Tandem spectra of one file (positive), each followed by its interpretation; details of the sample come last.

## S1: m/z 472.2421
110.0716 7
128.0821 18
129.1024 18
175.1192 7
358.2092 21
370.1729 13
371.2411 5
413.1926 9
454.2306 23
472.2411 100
Best ion formula, uncertain: C20H34N5O8+. This scan alone may not settle the call. Eluted at 97 s.
Peaks: m/z 110.0716 C5H8N3+ | m/z 128.0821 C5H10N3O+ | m/z 175.1192 C6H15N4O2+ | m/z 358.2092 C15H28N5O5+ | m/z 370.1729 C15H24N5O6+ | m/z 371.2411 C18H33N3O5+• | m/z 413.1926 C19H29N2O8+ | m/z 454.2306 C20H32N5O7+ | m/z 472.2411 precursor

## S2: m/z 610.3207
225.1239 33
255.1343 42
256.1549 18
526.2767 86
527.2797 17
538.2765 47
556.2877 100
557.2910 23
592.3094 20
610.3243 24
Best ion formula, uncertain: C27H44N7O9+. This scan alone may not settle the call. Eluted at 97 s.
Peaks: m/z 225.1239 C11H17N2O3+ | m/z 255.1343 C12H19N2O4+ | m/z 556.2877 C27H38N7O6+ | m/z 592.3094 C27H42N7O8+ | m/z 610.3243 precursor

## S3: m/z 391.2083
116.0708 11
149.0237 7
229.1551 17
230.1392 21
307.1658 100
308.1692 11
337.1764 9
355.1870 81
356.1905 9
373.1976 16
Best ion formula, uncertain: C17H31N2O8+. Eluted at 97 s.
Peaks: m/z 116.0708 C5H10NO2+ | m/z 149.0237 C8H5O3+ | m/z 229.1551 C11H21N2O3+ | m/z 230.1392 C11H20NO4+ | m/z 307.1658 C16H23N2O4+ | m/z 337.1764 C17H25N2O5+ | m/z 355.1870 C17H27N2O6+ | m/z 373.1976 C17H29N2O7+

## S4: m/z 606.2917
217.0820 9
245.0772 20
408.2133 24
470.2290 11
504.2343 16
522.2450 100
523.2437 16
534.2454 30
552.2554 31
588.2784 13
Formula: undetermined. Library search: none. Eluted at 98 s.

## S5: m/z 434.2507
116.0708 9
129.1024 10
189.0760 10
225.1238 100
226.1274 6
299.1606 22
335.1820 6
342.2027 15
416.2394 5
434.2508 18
Best ion formula, uncertain: C19H36N3O8+. Eluted at 99 s.
Peaks: m/z 116.0708 C5H10NO2+ | m/z 189.0760 C8H13O5+ | m/z 225.1238 C11H17N2O3+ | m/z 299.1606 C14H23N2O5+ | m/z 335.1820 C14H27N2O7+ | m/z 342.2027 C16H28N3O5+ | m/z 416.2394 C19H34N3O7+ | m/z 434.2508 precursor

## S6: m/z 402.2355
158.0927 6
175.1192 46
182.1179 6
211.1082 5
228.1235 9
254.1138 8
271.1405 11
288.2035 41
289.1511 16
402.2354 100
C17H32N5O6+; most likely C17H31N5O6 as [M+H]+. No structure assigned. Eluted at 99 s.
Peaks: m/z 158.0927 C6H12N3O2+ | m/z 175.1192 C6H15N4O2+ | m/z 182.1179 C10H16NO2+ | m/z 211.1082 C10H15N2O3+ | m/z 228.1235 C11H18NO4+ | m/z 254.1138 C11H16N3O4+ | m/z 271.1405 C11H19N4O4+ | m/z 288.2035 C12H26N5O3+ | m/z 289.1511 C11H21N4O5+ | m/z 402.2354 precursor

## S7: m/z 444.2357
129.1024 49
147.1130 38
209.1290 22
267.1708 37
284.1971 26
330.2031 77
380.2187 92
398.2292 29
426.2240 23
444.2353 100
C20H34N3O8+; most likely C20H33N3O8 as [M+H]+. No structure assigned. Eluted at 99 s.
Peaks: m/z 147.1130 C6H15N2O2+ | m/z 209.1290 C11H17N2O2+ | m/z 267.1708 C14H23N2O3+ | m/z 284.1971 C14H26N3O3+ | m/z 330.2031 C15H28N3O5+ | m/z 380.2187 C19H30N3O5+ | m/z 398.2292 C19H32N3O6+ | m/z 426.2240 C20H32N3O7+ | m/z 444.2353 precursor

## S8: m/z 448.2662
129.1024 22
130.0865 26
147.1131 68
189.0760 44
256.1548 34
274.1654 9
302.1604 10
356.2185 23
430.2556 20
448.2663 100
Best ion formula, uncertain: C20H38N3O8+. Eluted at 99 s.
Peaks: m/z 130.0865 C6H12NO2+ | m/z 147.1131 C6H15N2O2+ | m/z 189.0760 C8H13O5+ | m/z 256.1548 C13H22NO4+ | m/z 274.1654 C13H24NO5+ | m/z 302.1604 C14H24NO6+ | m/z 356.2185 C17H30N3O5+ | m/z 430.2556 C20H36N3O7+ | m/z 448.2663 precursor

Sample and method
Source: Bradyrhizobium sp. CF659
MS platform: Q Exactive
Preparation in this study: Culture supernatant dried, extracted with methanol:water 1:1; reverse phase C18 LC-MS/MS on Q Exactive, positive electrospray ionization.
Study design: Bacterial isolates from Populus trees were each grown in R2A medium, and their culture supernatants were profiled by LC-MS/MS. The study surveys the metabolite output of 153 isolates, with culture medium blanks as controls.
Sample: material: culture supernatant; method: C18 reverse phase, positive mode, Q Exactive; strain: Bradyrhizobium sp. CF659; extract: methanol-water (1:1); medium: R2A
Dataset: Populus trees 153 microbial isolates
